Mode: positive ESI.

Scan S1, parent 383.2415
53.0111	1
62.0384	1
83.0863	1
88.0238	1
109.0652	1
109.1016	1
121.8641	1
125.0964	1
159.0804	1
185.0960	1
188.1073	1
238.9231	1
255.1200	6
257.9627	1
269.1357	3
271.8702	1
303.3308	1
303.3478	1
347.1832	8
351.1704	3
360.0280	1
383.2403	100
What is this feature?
Low-mass fragments fit 125.0964 C8H13O+, 109.1016 C8H13+, 109.0652 C7H9O+, 83.0863 C6H11+. RT = 610 s

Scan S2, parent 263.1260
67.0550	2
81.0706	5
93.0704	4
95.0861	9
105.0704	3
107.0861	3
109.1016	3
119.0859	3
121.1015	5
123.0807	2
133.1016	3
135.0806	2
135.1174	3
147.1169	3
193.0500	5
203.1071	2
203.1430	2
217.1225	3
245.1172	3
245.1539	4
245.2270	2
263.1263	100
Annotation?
Mass differences fit H2O to 245.1172. Low-mass fragments fit 147.1169 C11H15+, 135.1174 C10H15+, 135.0806 C9H11O+, 133.1016 C10H13+, 123.0807 C8H11O+, 121.1015 C9H13+, 119.0859 C9H11+, 109.1016 C8H13+, 107.0861 C8H11+, 105.0704 C8H9+, 95.0861 C7H11+, 93.0704 C7H9+, 81.0706 C6H9+, 67.0550 C5H7+. RT = 616 s

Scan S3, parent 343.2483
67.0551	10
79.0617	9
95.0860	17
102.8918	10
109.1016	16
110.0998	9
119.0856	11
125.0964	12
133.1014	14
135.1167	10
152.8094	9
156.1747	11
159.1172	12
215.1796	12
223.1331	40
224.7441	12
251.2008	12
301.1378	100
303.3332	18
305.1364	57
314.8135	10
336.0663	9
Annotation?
Low-mass fragments fit 156.1747 C10H22N+, 135.1167 C10H15+, 133.1014 C10H13+, 125.0964 C8H13O+, 119.0856 C9H11+, 109.1016 C8H13+, 95.0860 C7H11+. RT = 617 s

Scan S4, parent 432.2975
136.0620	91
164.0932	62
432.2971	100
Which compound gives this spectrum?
C23H38N5O3+; most likely C23H37N5O3 as [M+H]+. No structure assigned. Confidence 0.88. RT = 619 s.
Peak formulas, by exact mass: 136.0620 C5H6N5+; 164.0932 C7H10N5+; 432.2971 C23H38N5O3+ (precursor)
Ranked candidates for C23H37N5O3 [M+H]+: O=C(O)CCCCCCCCCCCCCCCCC(=O)Nc1ncnc2nc[nH]c12 (in silico) 0.14; 10-(6-aminopurin-9-yl)-8-oxooctadecanoic acid, CCCCCCCCC(CC(=O)CCCCCCC(=O)O)n1cnc2c(N)ncnc21 0.11; 9-(6-aminopurin-9-yl)-8-oxooctadecanoic acid, CCCCCCCCCC(C(=O)CCCCCCC(=O)O)n1cnc2c(N)ncnc21 0.07; none of these 0.68

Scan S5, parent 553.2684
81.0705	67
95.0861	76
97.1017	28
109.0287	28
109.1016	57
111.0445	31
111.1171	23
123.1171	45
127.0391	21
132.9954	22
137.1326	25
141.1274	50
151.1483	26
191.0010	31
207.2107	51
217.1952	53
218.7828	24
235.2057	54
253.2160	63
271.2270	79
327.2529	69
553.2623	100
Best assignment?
Low-mass fragments fit 151.1483 C11H19+, 137.1326 C10H17+, 127.0391 C6H7O3+, 123.1171 C9H15+, 111.1171 C8H15+, 111.0445 C6H7O2+, 109.1016 C8H13+, 109.0287 C6H5O2+, 97.1017 C7H13+, 95.0861 C7H11+, 81.0705 C6H9+. Tentative formulas, best first: C25H45O11S+ (score 0.08, explains 90%). RT = 620 s

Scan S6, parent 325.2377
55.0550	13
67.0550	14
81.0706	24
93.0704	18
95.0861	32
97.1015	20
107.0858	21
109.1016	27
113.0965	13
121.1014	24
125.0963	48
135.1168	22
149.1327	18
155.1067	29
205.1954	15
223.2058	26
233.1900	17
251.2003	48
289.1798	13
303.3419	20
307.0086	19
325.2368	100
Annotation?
Composition C19H33O4+; not identified further. Confidence 0.99. RT = 620 s.
Peak formulas, by exact mass: 55.0550 C4H7+; 67.0550 C5H7+; 81.0706 C6H9+; 93.0704 C7H9+; 95.0861 C7H11+; 97.1015 C7H13+; 107.0858 C8H11+; 109.1016 C8H13+; 113.0965 C7H13O+; 121.1014 C9H13+; 125.0963 C8H13O+; 135.1168 C10H15+; 149.1327 C11H17+; 155.1067 C9H15O2+; 205.1954 C15H25+; 223.2058 C15H27O+; 233.1900 C16H25O+; 325.2368 C19H33O4+ (precursor)

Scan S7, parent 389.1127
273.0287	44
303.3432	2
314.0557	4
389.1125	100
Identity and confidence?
Tentative formulas, best first: C13H27O9P2+ (score 0.70, explains 68%); C14H21N4O7S+ (score 0.16, explains 68%). If right, neutral C13H26O9P2, [M+H]+. RT = 629 s

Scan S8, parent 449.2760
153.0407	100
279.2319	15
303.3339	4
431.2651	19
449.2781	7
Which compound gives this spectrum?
Tentative formulas, best first: C23H37N4O5+ (score 0.58, explains 95%). If right, neutral C23H36N4O5, [M+H]+. Under C23H37N4O5+: fragment formulas: 431.2651 C23H35N4O4+, 279.2319 C18H31O2+, 153.0407 C5H5N4O2+. RT = 632 s

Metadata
Listed for the study as a whole: Synechococcus, environmental samples
MS platform: Orbitrap QExactive HF
Study design: Interlaboratory comparison of LC-MS/MS analysis of marine dissolved organic matter and algal extracts. Samples include algal extract, a marine DOM mixture, and their mixtures at different ratios, with blanks and QC.
Preparation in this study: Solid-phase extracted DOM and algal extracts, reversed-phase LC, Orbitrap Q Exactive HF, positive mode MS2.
This injection: material: algal extract
Project: DOM Interlab-LCMS 2021 - lab15
Accession: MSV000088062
